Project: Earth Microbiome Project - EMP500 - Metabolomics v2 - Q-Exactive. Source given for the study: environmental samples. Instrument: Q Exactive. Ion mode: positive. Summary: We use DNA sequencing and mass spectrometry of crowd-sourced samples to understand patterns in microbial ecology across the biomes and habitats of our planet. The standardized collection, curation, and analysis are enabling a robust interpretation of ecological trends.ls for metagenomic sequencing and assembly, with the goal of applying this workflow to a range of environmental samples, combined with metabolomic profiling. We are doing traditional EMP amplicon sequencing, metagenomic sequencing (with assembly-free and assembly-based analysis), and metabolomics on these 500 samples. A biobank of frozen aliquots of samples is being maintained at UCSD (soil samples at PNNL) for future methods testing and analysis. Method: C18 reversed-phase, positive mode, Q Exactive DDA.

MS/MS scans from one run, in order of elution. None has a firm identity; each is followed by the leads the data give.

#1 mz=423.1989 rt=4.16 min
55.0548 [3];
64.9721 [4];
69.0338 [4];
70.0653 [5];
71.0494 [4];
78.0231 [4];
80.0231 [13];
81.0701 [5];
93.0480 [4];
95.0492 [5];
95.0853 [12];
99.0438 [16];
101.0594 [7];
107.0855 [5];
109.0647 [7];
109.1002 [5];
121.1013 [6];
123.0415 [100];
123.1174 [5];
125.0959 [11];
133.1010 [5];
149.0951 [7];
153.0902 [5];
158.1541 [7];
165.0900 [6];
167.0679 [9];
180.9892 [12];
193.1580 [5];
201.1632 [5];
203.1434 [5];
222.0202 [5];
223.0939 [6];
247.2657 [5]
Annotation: Ion formula probably C20H32NaO8+. Another ion of the same compound would help confirm this.
Fragment ions: 223.0939 C10H16NaO4+; 203.1434 C14H19O+; 201.1632 C15H21+; 193.1580 C13H21O+; 167.0679 C7H12NaO3+; 165.0900 C10H13O2+; 153.0902 C9H13O2+; 149.0951 C10H13O+; 133.1010 C10H13+; 125.0959 C8H13O+; 123.1174 C9H15+; 123.0415 C5H8NaO2+; 121.1013 C9H13+; 109.1002 C8H13+; 109.0647 C7H9O+; 107.0855 C8H11+; 101.0594 C5H9O2+; 99.0438 C5H7O2+; 95.0853 C7H11+; 95.0492 C6H7O+; 81.0701 C6H9+

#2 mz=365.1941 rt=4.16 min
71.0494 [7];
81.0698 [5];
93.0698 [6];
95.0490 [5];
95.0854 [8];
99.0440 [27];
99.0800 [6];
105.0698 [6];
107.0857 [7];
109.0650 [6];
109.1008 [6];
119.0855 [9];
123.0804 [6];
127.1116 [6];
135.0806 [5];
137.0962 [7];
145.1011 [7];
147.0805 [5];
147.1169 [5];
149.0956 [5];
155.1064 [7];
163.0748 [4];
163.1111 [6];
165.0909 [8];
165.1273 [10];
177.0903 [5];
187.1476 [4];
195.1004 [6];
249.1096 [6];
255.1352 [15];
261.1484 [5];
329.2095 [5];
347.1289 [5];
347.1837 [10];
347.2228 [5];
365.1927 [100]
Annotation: Precursor loses H2O to 347.1837. By mass alone: 165.1273 C11H17O+, 165.0909 C10H13O2+, 155.1064 C9H15O2+, 149.0956 C10H13O+, 147.1169 C11H15+, 145.1011 C11H13+, 137.0962 C9H13O+, 135.0806 C9H11O+, 127.1116 C8H15O+, 123.0804 C8H11O+, 119.0855 C9H11+, 109.1008 C8H13+, 109.0650 C7H9O+, 107.0857 C8H11+, 105.0698 C8H9+, 99.0800 C6H11O+, 99.0440 C5H7O2+, 95.0854 C7H11+, 95.0490 C6H7O+, 93.0698 C7H9+, 81.0698 C6H9+, 71.0494 C4H7O+. No formula scored well. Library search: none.

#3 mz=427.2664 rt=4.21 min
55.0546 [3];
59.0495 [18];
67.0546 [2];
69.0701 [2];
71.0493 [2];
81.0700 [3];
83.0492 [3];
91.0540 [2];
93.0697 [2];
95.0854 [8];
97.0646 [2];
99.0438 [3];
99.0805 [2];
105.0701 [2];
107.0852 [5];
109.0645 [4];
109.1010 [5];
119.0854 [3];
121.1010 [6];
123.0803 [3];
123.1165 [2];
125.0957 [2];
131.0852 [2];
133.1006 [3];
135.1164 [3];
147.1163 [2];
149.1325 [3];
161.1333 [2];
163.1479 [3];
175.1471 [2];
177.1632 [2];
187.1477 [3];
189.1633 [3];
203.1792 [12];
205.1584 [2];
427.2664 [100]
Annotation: Ion formula probably C21H40NaO7+. Another ion of the same compound would help confirm this.
Fragment ions: 427.2664 C21H40NaO7+ precursor; 205.1584 C14H21O+; 203.1792 C15H23+; 189.1633 C14H21+; 187.1477 C14H19+; 177.1632 C13H21+; 175.1471 C13H19+; 163.1479 C12H19+; 161.1333 C12H17+; 149.1325 C11H17+; 147.1163 C11H15+; 135.1164 C10H15+; 133.1006 C10H13+; 131.0852 C10H11+; 125.0957 C8H13O+; 123.1165 C9H15+; 123.0803 C8H11O+; 121.1010 C9H13+; 119.0854 C9H11+; 109.1010 C8H13+; 109.0645 C7H9O+; 107.0852 C8H11+; 105.0701 C8H9+; 99.0805 C6H11O+; 99.0438 C5H7O2+; 97.0646 C6H9O+; 95.0854 C7H11+; 93.0697 C7H9+; 91.0540 C7H7+; 83.0492 C5H7O+; 81.0700 C6H9+; 71.0493 C4H7O+; 69.0701 C5H9+; 67.0546 C5H7+; 59.0495 C3H7O+; 55.0546 C4H7+

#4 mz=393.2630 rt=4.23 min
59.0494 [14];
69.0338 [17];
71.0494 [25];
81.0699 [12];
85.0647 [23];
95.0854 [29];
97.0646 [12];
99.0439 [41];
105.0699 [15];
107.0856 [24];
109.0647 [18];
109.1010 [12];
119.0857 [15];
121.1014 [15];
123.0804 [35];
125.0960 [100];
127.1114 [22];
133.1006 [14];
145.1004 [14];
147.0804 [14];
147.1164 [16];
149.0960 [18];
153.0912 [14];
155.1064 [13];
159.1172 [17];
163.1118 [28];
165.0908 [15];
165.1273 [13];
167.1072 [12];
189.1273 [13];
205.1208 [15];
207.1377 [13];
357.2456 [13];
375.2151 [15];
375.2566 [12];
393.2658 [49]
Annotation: By mass alone: 165.1273 C11H17O+, 163.1118 C11H15O+, 159.1172 C12H15+, 155.1064 C9H15O2+, 153.0912 C9H13O2+, 149.0960 C10H13O+, 147.1164 C11H15+, 133.1006 C10H13+, 127.1114 C8H15O+, 125.0960 C8H13O+, 123.0804 C8H11O+, 121.1014 C9H13+, 119.0857 C9H11+, 109.1010 C8H13+, 109.0647 C7H9O+, 107.0856 C8H11+, 105.0699 C8H9+, 99.0439 C5H7O2+, 97.0646 C6H9O+, 95.0854 C7H11+, 85.0647 C5H9O+, 81.0699 C6H9+, 71.0494 C4H7O+, 69.0338 C4H5O+, 59.0494 C3H7O+. No formula scored well. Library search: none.

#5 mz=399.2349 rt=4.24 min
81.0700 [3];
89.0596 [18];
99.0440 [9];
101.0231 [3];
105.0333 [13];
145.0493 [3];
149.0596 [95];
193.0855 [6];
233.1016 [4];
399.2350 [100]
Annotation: C19H36NaO7+; most likely C19H36O7 as [M+Na]+. No structure assigned. A better scan would help confirm this.
Fragment ions: 399.2350 C19H36NaO7+ precursor; 193.0855 C11H13O3+; 149.0596 C9H9O2+; 105.0333 C7H5O+; 99.0440 C5H7O2+; 89.0596 C4H9O2+

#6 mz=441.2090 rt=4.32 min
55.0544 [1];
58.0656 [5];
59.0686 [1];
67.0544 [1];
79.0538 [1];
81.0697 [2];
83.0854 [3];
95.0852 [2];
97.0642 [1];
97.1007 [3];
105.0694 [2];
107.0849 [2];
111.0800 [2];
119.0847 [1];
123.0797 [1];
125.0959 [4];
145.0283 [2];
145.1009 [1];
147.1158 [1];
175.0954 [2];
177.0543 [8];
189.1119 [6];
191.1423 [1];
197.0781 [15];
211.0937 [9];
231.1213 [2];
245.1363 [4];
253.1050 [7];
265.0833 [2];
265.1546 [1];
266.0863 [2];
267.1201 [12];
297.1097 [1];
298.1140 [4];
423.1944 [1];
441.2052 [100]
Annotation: By mass alone: 145.1009 C11H13+, 125.0959 C8H13O+, 111.0800 C7H11O+, 105.0694 C8H9+, 97.1007 C7H13+, 95.0852 C7H11+, 83.0854 C6H11+, 81.0697 C6H9+, 79.0538 C6H7+, 67.0544 C5H7+, 55.0544 C4H7+. No formula scored well. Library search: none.

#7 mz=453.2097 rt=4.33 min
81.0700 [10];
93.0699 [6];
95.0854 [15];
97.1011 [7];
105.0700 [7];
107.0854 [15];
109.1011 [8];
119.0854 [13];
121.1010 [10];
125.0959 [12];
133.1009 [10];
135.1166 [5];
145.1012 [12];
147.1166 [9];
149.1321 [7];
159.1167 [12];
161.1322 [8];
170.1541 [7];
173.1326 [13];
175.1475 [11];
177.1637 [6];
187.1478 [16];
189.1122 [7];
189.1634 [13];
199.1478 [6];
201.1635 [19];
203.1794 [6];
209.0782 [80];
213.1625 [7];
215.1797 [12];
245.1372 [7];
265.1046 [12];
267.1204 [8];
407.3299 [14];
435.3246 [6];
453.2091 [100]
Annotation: Ion formula probably C21H34NaO9+.
Fragment ions: 453.2091 C21H34NaO9+ precursor; 267.1204 C12H20NaO5+; 265.1046 C12H18NaO5+; 245.1372 C12H21O5+; 215.1797 C16H23+; 209.0782 C9H14NaO4+; 203.1794 C15H23+; 201.1635 C15H21+; 199.1478 C15H19+; 189.1634 C14H21+; 189.1122 C9H17O4+; 187.1478 C14H19+; 177.1637 C13H21+; 175.1475 C13H19+; 173.1326 C13H17+; 161.1322 C12H17+; 159.1167 C12H15+; 149.1321 C11H17+; 147.1166 C11H15+; 145.1012 C11H13+; 135.1166 C10H15+; 133.1009 C10H13+; 125.0959 C8H13O+; 121.1010 C9H13+; 119.0854 C9H11+; 109.1011 C8H13+; 107.0854 C8H11+; 105.0700 C8H9+; 97.1011 C7H13+; 95.0854 C7H11+; 93.0699 C7H9+; 81.0700 C6H9+

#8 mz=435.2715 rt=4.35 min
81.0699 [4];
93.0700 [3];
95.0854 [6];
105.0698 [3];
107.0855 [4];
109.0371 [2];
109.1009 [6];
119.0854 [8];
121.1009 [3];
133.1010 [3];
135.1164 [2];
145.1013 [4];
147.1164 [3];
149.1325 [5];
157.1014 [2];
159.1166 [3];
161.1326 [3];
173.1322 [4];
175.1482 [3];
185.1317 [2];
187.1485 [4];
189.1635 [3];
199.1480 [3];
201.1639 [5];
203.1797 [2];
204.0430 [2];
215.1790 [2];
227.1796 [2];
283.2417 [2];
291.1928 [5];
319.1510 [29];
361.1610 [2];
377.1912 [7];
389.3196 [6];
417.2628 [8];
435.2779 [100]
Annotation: Candidate ion formulas, none certain: C23H40NaO6+ (83% of fragment height). The first would be C23H40O6 as [M+Na]+. Assuming C23H40NaO6+: peaks explained: 319.1510 C16H24NaO5+, 291.1928 C16H28NaO3+, 283.2417 C21H31+, 227.1796 C17H23+, 215.1790 C16H23+, 203.1797 C15H23+, 201.1639 C15H21+, 199.1480 C15H19+, 189.1635 C14H21+, 187.1485 C14H19+, 185.1317 C14H17+, 175.1482 C13H19+, 173.1322 C13H17+, 161.1326 C12H17+, 159.1166 C12H15+, 157.1014 C12H13+, 149.1325 C11H17+, 147.1164 C11H15+, 145.1013 C11H13+, 135.1164 C10H15+, 133.1010 C10H13+, 121.1009 C9H13+, 119.0854 C9H11+, 109.1009 C8H13+, 107.0855 C8H11+, 105.0698 C8H9+, 95.0854 C7H11+, 93.0700 C7H9+, 81.0699 C6H9+. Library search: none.
